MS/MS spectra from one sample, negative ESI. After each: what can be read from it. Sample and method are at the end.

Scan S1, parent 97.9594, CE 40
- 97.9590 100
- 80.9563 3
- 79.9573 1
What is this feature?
Likely inorganic or metal-containing ion. Confidence 0.80. Elutes at 6.1 min.

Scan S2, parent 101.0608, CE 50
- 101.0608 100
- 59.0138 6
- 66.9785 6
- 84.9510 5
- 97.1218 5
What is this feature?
C5H9O2-; most likely C5H10O2 as [M-H]-. No structure assigned. The spectrum may be mixed. Elutes at 6.2 min.

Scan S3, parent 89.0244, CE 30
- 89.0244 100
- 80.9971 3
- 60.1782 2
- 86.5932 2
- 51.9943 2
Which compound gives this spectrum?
Ion formula probably C3H5O3-. Another ion of the same compound would help confirm this. Elutes at 6.1 min.

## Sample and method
Acquired on: Thermo Orbitrap Exploris 120
Run type: pooled QC
This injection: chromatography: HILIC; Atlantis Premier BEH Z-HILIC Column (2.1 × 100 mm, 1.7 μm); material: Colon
Dataset: Metabolic Flux Analysis of Glycolysis and the Pentose Phosphate Pathway Using U-¹³C-Glucose Stable Isotope Tracing in WT type and TIGAR-knockout HIEC-6 cells
